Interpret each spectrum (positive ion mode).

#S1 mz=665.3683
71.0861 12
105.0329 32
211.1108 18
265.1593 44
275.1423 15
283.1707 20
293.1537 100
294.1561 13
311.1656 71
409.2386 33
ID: Ion formula probably C39H53O9+. Class: Prenol lipids. Estimated probability 0.62. tR 12.2 min.
Annotated peaks: 409.2386 C26H33O4+ | 311.1656 C20H23O3+ | 293.1537 C20H21O2+ | 283.1707 C19H23O2+ | 275.1423 C20H19O+ | 265.1593 C19H21O+ | 211.1108 C15H15O+ | 105.0329 C7H5O+ | 71.0861 C5H11+
Candidates for C39H52O9 [M+H]+, with the chance of each: CC1=CC2C(=O)C3(C=C(C)C(OC(=O)C(C)C(C)C)C3(O)C1O)C(C)CC1(OC(=O)C(C)C(C)C)C2C1(C)COC(=O)c1ccccc1 15% | not listed 85%

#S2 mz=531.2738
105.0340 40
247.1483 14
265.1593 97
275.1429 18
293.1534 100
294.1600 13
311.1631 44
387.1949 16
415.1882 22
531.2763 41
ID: Ion formula probably C33H39O6+. Class: Prenol lipids. Estimated probability 0.79. tR 12.2 min.
Annotated peaks: 531.2763 C33H39O6+ (precursor) | 415.1882 C27H27O4+ | 387.1949 C26H27O3+ | 311.1631 C20H23O3+ | 294.1600 C20H22O2+• | 293.1534 C20H21O2+ | 275.1429 C20H19O+ | 265.1593 C19H21O+ | 247.1483 C19H19+ | 105.0340 C7H5O+

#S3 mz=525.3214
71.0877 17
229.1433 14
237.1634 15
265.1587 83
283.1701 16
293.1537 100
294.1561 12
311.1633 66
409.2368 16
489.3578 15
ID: Ion formula probably C32H45O6+. Class: Prenol lipids. Estimated probability 0.83. tR 12.2 min.
Annotated peaks: 409.2368 C26H33O4+ | 311.1633 C20H23O3+ | 293.1537 C20H21O2+ | 283.1701 C19H23O2+ | 265.1587 C19H21O+ | 237.1634 C18H21+ | 229.1433 C12H21O4+

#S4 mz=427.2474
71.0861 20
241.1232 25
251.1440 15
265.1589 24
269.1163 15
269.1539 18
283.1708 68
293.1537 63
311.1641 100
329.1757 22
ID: Small ions: 71.0861 C5H11+. No confident formula. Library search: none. tR 12.2 min.

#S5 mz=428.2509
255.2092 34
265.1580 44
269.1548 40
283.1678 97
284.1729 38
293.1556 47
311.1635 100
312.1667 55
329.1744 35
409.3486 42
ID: No confident formula. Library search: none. tR 12.3 min.

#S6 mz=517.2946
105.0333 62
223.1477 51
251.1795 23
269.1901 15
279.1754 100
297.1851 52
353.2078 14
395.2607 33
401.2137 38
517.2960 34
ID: Ion formula probably C33H41O5+. Estimated probability 0.63. tR 12.3 min.
Annotated peaks: 517.2960 C33H41O5+ (precursor) | 401.2137 C27H29O3+ | 395.2607 C26H35O3+ | 297.1851 C20H25O2+ | 279.1754 C20H23O+ | 269.1901 C19H25O+ | 251.1795 C19H23+ | 223.1477 C17H19+ | 105.0333 C7H5O+

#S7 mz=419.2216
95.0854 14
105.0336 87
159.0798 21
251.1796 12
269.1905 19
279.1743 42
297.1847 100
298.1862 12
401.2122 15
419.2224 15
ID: Ion formula probably C27H31O4+. Estimated probability 0.63. tR 12.3 min.
Annotated peaks: 419.2224 C27H31O4+ (precursor) | 401.2122 C27H29O3+ (loss of H2O) | 297.1847 C20H25O2+ | 279.1743 C20H23O+ | 269.1905 C19H25O+ | 251.1796 C19H23+ | 159.0798 C11H11O+ | 105.0336 C7H5O+ | 95.0854 C7H11+

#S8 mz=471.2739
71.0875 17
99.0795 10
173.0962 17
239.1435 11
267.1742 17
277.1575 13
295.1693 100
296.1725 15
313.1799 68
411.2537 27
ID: Ion C28H39O6+, likely [M+H]+ of C28H38O6; structure open. Estimated probability 0.74. tR 12.4 min.
Annotated peaks: 411.2537 C26H35O4+ (loss of C2H4O2) | 313.1799 C20H25O3+ | 295.1693 C20H23O2+ | 277.1575 C20H21O+ | 267.1742 C19H23O+ | 239.1435 C17H19O+ | 173.0962 C12H13O+ | 99.0795 C6H11O+

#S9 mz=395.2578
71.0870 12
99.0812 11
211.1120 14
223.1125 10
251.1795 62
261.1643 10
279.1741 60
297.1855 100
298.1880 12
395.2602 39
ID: Ion formula probably C26H35O3+. Class: Prenol lipids. Estimated probability 0.84. tR 12.4 min.
Annotated peaks: 395.2602 C26H35O3+ (precursor) | 297.1855 C20H25O2+ (loss of C6H10O) | 279.1741 C20H23O+ | 261.1643 C20H21+ | 251.1795 C19H23+ | 223.1125 C16H15O+ | 211.1120 C15H15O+ | 99.0812 C6H11O+

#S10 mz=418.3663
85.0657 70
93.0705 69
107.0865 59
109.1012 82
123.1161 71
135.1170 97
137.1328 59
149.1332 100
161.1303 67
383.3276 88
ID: Ion C27H48NO2+, likely [M+NH4]+ of C27H44O2; structure open. Estimated probability 0.76. tR 12.5 min.
Annotated peaks: 149.1332 C11H17+ | 137.1328 C10H17+ | 135.1170 C10H15+ | 123.1161 C9H15+ | 109.1012 C8H13+ | 107.0865 C8H11+ | 93.0705 C7H9+ | 85.0657 C5H9O+

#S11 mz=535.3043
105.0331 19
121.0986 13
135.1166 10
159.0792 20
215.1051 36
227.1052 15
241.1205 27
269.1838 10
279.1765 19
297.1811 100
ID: Small ions: 135.1166 C10H15+. No confident formula. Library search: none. tR 12.6 min.

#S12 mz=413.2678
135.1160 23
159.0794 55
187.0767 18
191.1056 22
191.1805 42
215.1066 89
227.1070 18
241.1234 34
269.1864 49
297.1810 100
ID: Ion formula probably C26H37O4+. Estimated probability 0.60. tR 12.6 min.
Annotated peaks: 241.1234 C16H17O2+ | 227.1070 C15H15O2+ | 215.1066 C14H15O2+ | 191.1805 C14H23+ | 191.1056 C12H15O2+ | 187.0767 C12H11O2+ | 159.0794 C11H11O+ | 135.1160 C10H15+

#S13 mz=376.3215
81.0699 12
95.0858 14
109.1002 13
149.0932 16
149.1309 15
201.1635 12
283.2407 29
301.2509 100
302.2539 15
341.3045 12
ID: Ion formula probably C24H42NO2+. Estimated probability 0.60. tR 12.7 min.
Annotated peaks: 301.2509 C21H33O+ (loss of C3H9NO) | 283.2407 C21H31+ (loss of C3H11NO2) | 201.1635 C15H21+ | 109.1002 C8H13+ | 95.0858 C7H11+ | 81.0699 C6H9+

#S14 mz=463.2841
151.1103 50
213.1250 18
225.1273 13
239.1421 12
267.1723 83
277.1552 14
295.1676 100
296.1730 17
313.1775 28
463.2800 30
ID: No confident formula. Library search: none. tR 12.8 min.

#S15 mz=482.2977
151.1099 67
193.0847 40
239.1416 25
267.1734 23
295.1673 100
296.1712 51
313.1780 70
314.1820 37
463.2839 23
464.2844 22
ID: Candidate ion formulas, none certain: C26H41N3NaO4+ 0.12. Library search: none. tR 12.8 min.

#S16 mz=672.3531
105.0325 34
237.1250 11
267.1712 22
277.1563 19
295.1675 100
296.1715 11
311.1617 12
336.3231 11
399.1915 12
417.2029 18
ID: Ion C40H50NO8+, likely [M+NH4]+ of C40H46O8; structure open. Class: Prenol lipids. Estimated probability 0.87. tR 12.9 min.
Annotated peaks: 417.2029 C27H29O4+ | 399.1915 C19H29NO8+• | 311.1617 C20H23O3+ | 295.1675 C20H23O2+ | 105.0325 C7H5O+

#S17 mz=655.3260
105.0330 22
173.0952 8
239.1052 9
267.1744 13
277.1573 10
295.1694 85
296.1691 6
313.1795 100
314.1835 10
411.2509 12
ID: Ion formula probably C40H47O8+. This ion alone may not settle the call. Estimated probability 0.84. tR 12.9 min.
Annotated peaks: 411.2509 C26H35O4+ | 313.1795 C20H25O3+ | 295.1694 C20H23O2+ | 277.1573 C20H21O+ | 267.1744 C19H23O+ | 239.1052 C16H15O2+ | 173.0952 C12H13O+ | 105.0330 C7H5O+

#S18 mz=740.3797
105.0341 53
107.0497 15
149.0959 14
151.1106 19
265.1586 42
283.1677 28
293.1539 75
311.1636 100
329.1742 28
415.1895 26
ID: Small ions: 107.0497 C7H7O+. Candidate ion formulas, none certain: C44H54NO9+ 0.12. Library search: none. tR 12.9 min.

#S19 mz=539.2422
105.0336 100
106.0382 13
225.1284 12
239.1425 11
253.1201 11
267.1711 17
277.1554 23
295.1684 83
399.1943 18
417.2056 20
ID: Tentatively Ingenol 3,20-dibenzoate, CC1=CC23C(=O)C(C=C(COC(=O)c4ccccc4)C(O)C2(O)C1OC(=O)c1ccccc1)C1C(CC3C)C1(C)C or a related isomer (C34H36O7, [M+H-H2O]+). Class: Prenol lipids. Estimated probability 0.50. tR 12.9 min.
Annotated peaks: 417.2056 C27H29O4+ | 399.1943 C27H27O3+ | 295.1684 C20H23O2+ | 239.1425 C17H19O+ | 225.1284 C16H17O+ | 105.0336 C7H5O+
Candidates for C34H36O7 [M+H-H2O]+, with the chance of each: Ingenol 3,20-dibenzoate, CC1=CC23C(=O)C(C=C(COC(=O)c4ccccc4)C(O)C2(O)C1OC(=O)c1ccccc1)C1C(CC3C)C1(C)C 16% | CC1=CC23C(=O)C(C=C(CO)C(O)C2(OC(=O)c2ccccc2)C1OC(=O)c1ccccc1)C1C(CC3C)C1(C)C 6% | CC1=CC23C(=O)C(C=C(C)C(OC(=O)c4ccccc4)C2(O)C1O)C1C(CC3C)C1(C)COC(=O)c1ccccc1 3% | not listed 75%

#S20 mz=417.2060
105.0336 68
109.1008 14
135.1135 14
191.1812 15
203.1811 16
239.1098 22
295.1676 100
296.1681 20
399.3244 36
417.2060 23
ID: Small ions: 109.1008 C8H13+. No confident formula. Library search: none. tR 12.9 min.

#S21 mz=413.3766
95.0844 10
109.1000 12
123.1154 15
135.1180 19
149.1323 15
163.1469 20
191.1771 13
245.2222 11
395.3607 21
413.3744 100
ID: The ion is C29H49O+. This scan alone may not settle the call. tR 13.0 min.

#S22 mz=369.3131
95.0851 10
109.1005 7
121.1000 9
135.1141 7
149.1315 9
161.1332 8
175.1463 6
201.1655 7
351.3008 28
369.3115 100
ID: Small ions: 161.1332 C12H17+, 95.0851 C7H11+. Candidate ion formulas, none certain: C21H41N2O3+ 0.13; C24H42NaO+ 0.13. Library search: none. tR 13.0 min.

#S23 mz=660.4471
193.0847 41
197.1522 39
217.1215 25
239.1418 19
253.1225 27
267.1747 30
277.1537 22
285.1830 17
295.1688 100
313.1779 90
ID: Ion formula probably C38H62NO8+. Estimated probability 0.50. tR 13.1 min.
Annotated peaks: 313.1779 C20H25O3+ | 295.1688 C20H23O2+ | 285.1830 C19H25O2+ | 267.1747 C19H23O+ | 253.1225 C17H17O2+ | 239.1418 C17H19O+ | 217.1215 C14H17O2+ | 197.1522 C12H21O2+ | 193.0847 C11H13O3+

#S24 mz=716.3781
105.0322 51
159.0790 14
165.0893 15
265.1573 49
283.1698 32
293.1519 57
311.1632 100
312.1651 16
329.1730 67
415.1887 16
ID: Ion formula probably C42H54NO9+. Estimated probability 0.58. tR 13.1 min.
Annotated peaks: 415.1887 C27H27O4+ | 329.1730 C20H25O4+ | 311.1632 C20H23O3+ | 293.1519 C20H21O2+ | 283.1698 C19H23O2+ | 265.1573 C19H21O+ | 105.0322 C7H5O+

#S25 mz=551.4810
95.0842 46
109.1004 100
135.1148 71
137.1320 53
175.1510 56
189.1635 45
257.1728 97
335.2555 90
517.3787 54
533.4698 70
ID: Losses from the precursor: H2O to 533.4698. Candidate ion formulas, none certain: C33H63N2O4+ 0.20. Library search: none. tR 13.2 min.

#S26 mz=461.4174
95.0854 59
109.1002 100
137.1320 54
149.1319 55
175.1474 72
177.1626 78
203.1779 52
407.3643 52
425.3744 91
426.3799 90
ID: Losses from the precursor: H2O + NH3 to 426.3799. Small ions: 137.1320 C10H17+, 95.0854 C7H11+. No confident formula. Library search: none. tR 13.4 min.

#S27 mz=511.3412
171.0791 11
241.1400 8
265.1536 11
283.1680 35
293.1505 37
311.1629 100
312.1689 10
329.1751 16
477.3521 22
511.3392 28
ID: Ion formula probably C32H47O5+. Estimated probability 0.84. tR 13.4 min.
Annotated peaks: 511.3392 C32H47O5+ (precursor) | 329.1751 C20H25O4+ | 311.1629 C20H23O3+ | 283.1680 C19H23O2+ | 171.0791 C12H11O+

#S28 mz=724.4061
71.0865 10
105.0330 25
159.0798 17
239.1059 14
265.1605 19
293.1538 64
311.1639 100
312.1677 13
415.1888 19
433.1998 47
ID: Small ions: 71.0865 C5H11+. Candidate ion formulas, none certain: C41H58NO10+ 0.14. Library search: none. tR 13.5 min.

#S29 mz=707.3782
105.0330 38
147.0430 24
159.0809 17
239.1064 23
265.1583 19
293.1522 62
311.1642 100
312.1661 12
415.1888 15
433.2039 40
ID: No confident formula. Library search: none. tR 13.5 min.

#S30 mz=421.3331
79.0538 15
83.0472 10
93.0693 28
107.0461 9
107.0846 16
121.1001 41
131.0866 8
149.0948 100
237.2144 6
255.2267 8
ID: Candidate ion formulas, none certain: C26H45O4+ 0.80. Under C26H45O4+: fragment formulas: 149.0948 C10H13O+, 131.0866 C10H11+, 121.1001 C9H13+, 107.0846 C8H11+, 93.0693 C7H9+, 79.0538 C6H7+. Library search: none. tR 13.5 min.

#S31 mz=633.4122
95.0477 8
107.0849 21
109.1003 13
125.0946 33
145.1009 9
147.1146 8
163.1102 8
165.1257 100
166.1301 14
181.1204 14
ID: Ion formula probably C38H58NaO6+. This ion alone may not settle the call. Estimated probability 0.63. tR 13.8 min.
Annotated peaks: 181.1204 C9H18NaO2+ | 165.1257 C9H18NaO+ | 163.1102 C9H16NaO+ | 145.1009 C11H13+ | 125.0946 C6H14NaO+ | 109.1003 C8H13+ | 107.0849 C8H11+ | 95.0477 C4H8NaO+

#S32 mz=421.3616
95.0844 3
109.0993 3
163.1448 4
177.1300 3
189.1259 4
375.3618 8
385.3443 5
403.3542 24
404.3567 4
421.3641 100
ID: Candidate ion formulas, none certain: C25H50NaO3+ 0.09. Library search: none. tR 13.8 min.

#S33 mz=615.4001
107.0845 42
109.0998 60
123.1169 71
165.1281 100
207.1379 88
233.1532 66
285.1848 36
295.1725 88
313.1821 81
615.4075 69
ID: Ion formula probably C40H55O5+. Class: Prenol lipids. This scan alone may not settle the call. Estimated probability 0.75. tR 14.2 min.
Annotated peaks: 615.4075 C40H55O5+ (precursor) | 313.1821 C20H25O3+ | 285.1848 C19H25O2+ | 233.1532 C15H21O2+ | 207.1379 C13H19O2+ | 165.1281 C11H17O+ | 123.1169 C9H15+ | 107.0845 C8H11+

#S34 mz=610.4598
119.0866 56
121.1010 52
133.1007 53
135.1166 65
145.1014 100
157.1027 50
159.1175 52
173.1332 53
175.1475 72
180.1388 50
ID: Ion formula probably C42H60NO2+. Estimated probability 0.68. tR 14.3 min.
Annotated peaks: 180.1388 C11H18NO+ | 175.1475 C13H19+ | 173.1332 C13H17+ | 159.1175 C12H15+ | 145.1014 C11H13+ | 135.1166 C10H15+ | 133.1007 C10H13+ | 121.1010 C9H13+ | 119.0866 C9H11+

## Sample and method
Species: Euphorbia cyparissias
Instrument: Maxis II q-TOF
Preparation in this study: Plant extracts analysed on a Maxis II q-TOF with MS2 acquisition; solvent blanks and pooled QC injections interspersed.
Data set: Various plant parts
